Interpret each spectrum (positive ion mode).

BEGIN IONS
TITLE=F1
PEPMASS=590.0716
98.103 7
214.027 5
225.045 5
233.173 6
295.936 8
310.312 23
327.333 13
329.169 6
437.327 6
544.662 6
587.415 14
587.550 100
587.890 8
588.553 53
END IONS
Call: Reads as inorganic or metal-containing ion. A better scan would help confirm this. (p = 0.74). Retention time: 9.1 min.

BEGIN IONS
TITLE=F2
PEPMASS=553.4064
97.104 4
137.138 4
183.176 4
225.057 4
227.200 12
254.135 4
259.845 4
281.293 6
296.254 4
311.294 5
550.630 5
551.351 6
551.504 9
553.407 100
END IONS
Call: Tentative composition C30H58NaO7+. A better scan would help confirm this. Retention time: 8.8 min.

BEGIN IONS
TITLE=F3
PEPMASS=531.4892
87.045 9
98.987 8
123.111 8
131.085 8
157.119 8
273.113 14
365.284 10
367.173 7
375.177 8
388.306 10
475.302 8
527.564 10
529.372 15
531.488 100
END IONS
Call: Tentative composition C32H64N2NaO2+. This ion alone may not settle the call. Retention time: 9.7 min.

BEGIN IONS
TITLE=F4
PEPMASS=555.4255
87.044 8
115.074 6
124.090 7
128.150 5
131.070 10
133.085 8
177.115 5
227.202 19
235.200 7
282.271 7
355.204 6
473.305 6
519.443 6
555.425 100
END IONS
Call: Tentative composition C30H60NaO7+. A better scan would help confirm this. Retention time: 8.7 min.

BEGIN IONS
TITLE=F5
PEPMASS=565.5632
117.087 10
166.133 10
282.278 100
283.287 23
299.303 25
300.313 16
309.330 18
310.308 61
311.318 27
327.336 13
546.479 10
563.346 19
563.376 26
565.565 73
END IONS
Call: Tentative composition C36H73N2O2+. A better scan would help confirm this. (p = 0.86). Retention time: 8.8 min.
Possible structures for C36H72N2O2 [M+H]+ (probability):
N-[2-(hexadecanoylamino)ethyl]octadecanamide, CCCCCCCCCCCCCCCCCC(=O)NCCNC(=O)CCCCCCCCCCCCCCC: 0.15
N-[4-(hexadecanoylamino)butyl]hexadecanamide, CCCCCCCCCCCCCCCC(=O)NCCCCNC(=O)CCCCCCCCCCCCCCC: 0.13
none of these: 0.72
Peak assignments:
565.565 precursor
327.336 C20H43N2O+
310.308 C20H40NO+
282.278 C18H36NO+

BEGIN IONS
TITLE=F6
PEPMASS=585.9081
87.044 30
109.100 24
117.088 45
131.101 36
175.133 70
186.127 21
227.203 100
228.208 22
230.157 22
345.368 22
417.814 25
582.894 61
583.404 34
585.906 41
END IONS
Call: By mass alone: 87.044 C4H7O2+. Formula: undetermined. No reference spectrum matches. Retention time: 8.6 min.

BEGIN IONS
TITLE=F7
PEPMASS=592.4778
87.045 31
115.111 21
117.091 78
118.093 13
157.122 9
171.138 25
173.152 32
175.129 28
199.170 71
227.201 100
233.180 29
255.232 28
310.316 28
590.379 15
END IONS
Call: Tentative composition C32H66NO8+. A better scan would help confirm this. (p = 0.78). Retention time: 8.7 min.
Peak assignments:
255.232 C16H31O2+
227.201 C14H27O2+
171.138 C10H19O2+
157.122 C9H17O2+
117.091 C6H13O2+
115.111 C7H15O+
87.045 C4H7O2+

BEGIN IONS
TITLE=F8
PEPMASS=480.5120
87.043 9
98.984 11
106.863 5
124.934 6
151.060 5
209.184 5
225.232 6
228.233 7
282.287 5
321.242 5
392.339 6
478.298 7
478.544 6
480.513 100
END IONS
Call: Tentative composition C32H66NO+. A better scan would help confirm this. Retention time: 9.4 min.

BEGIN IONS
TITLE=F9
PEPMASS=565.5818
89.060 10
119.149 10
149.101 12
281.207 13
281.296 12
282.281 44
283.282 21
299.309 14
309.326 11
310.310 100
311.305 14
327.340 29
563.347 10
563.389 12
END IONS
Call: By mass alone: 89.060 C4H9O2+. Formula: undetermined. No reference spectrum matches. Retention time: 8.8 min.

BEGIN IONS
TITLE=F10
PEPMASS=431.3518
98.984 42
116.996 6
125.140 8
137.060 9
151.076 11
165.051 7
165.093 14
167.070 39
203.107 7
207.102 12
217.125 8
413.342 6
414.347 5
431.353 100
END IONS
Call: Tentative composition C28H47O3+. A better scan would help confirm this. Retention time: 9.2 min.

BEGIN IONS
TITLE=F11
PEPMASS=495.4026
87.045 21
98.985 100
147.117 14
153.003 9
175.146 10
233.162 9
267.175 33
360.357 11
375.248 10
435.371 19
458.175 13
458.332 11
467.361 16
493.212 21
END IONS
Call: By mass alone: 147.117 C11H15+, 87.045 C4H7O2+. Formula: undetermined. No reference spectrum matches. Retention time: 9.1 min.

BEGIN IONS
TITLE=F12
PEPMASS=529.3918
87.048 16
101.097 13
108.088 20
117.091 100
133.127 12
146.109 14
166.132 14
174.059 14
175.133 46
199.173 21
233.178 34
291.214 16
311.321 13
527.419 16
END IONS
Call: Tentative composition C33H53O5+. A better scan would help confirm this. Retention time: 8.8 min.

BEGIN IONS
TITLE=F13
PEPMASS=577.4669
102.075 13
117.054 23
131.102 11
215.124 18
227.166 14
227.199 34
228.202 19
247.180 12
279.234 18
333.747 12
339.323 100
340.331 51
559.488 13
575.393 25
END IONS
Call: Tentative composition C32H65O8+. A better scan would help confirm this. Retention time: 8.7 min.

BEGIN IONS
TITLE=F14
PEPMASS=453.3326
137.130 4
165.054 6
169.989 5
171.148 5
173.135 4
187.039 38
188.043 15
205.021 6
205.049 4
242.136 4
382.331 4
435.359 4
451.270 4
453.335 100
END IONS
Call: Tentative composition C28H46NaO3+. This ion alone may not settle the call. Retention time: 9.2 min.

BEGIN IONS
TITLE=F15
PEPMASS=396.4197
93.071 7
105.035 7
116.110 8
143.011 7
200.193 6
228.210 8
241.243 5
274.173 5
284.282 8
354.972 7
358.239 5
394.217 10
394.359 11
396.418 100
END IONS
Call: Tentative composition C26H54NO+. A better scan would help confirm this. Retention time: 9.4 min.

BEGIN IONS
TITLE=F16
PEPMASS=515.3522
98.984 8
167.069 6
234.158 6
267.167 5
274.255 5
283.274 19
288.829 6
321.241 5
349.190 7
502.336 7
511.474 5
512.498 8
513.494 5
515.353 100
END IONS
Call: Formula: undetermined. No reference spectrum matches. Retention time: 9.5 min.

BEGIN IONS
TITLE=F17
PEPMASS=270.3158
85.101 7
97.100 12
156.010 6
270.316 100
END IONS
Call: Ion formula C18H40N+; adduct and structure open. Retention time: 9.5 min.

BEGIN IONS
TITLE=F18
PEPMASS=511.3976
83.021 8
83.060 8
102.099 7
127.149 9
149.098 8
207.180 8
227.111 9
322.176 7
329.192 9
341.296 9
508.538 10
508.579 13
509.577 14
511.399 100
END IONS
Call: Tentative composition C28H56NaO6+. A better scan would help confirm this. Retention time: 8.7 min.

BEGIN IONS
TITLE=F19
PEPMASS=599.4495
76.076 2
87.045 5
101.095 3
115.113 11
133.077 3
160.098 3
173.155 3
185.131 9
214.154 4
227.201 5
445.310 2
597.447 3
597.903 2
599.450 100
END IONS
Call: Tentative composition C32H64NaO8+. This ion alone may not settle the call. Retention time: 8.6 min.

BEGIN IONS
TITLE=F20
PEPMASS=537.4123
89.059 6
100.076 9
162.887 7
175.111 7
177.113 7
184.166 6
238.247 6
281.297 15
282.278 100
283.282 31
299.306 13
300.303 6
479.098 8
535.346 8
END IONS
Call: Tentative composition C30H58NaO6+. This ion alone may not settle the call. Much of the strong signal is not assigned to this ion. Retention time: 9.3 min.

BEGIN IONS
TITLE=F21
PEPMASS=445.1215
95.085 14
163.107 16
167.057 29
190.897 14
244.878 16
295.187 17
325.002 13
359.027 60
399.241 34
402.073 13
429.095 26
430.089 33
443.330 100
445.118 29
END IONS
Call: Tentative composition C20H26KN2O5S+. A better scan would help confirm this. Much of the strong signal is not assigned to this ion. Retention time: 8.6 min.

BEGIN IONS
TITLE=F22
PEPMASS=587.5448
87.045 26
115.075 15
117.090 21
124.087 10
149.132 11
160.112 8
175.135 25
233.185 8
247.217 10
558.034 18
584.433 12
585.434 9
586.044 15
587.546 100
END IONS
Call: Tentative composition C36H72N2NaO2+. This ion alone may not settle the call. Retention time: 9.0 min.

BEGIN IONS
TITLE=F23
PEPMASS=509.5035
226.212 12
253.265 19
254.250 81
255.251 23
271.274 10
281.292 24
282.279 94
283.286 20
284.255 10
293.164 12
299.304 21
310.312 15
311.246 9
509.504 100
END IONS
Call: Tentative composition C32H65N2O2+. A better scan would help confirm this. Retention time: 9.7 min.

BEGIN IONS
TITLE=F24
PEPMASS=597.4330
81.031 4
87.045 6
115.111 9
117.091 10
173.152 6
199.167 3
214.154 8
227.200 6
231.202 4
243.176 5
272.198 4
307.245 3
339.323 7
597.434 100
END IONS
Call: Tentative composition C32H62NaO8+. This ion alone may not settle the call. Retention time: 8.7 min.

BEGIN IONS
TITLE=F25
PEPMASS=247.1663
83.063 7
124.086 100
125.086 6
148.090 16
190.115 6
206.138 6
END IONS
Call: Tentative composition C12H19N6+. A better scan would help confirm this. Retention time: 9.6 min.

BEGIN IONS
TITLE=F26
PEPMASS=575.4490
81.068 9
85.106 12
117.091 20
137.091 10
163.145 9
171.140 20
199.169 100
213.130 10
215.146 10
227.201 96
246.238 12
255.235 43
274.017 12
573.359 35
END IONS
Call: Tentative composition C32H63O8+. A better scan would help confirm this. (p = 0.82). Retention time: 8.7 min.
Peak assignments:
227.201 C14H27O2+
199.169 C12H23O2+
117.091 C6H13O2+

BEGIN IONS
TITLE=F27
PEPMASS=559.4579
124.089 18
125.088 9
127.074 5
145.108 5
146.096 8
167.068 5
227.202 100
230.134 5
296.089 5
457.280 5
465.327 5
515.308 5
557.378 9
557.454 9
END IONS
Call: Tentative composition C32H63O7+. A better scan would help confirm this. Retention time: 9.2 min.

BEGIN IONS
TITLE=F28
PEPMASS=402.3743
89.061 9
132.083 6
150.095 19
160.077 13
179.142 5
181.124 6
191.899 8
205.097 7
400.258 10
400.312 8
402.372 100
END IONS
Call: Tentative composition C27H48NO+. A better scan would help confirm this. Retention time: 9.1 min.

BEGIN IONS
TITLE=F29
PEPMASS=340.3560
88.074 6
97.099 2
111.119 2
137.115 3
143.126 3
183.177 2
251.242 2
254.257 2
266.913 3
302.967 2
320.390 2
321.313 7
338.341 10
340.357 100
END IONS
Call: Tentative composition C22H46NO+. A better scan would help confirm this. Retention time: 8.6 min.

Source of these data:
Source: Homo sapiens
Acquired on: maXis impact HD
Study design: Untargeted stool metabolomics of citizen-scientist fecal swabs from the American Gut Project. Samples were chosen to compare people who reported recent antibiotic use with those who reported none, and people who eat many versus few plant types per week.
Extract: 90% ethanol-water
Method: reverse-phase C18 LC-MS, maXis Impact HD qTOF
Material: stool (fecal swab)
Dataset: American Gut Phase 1 - Metabolomics
MassIVE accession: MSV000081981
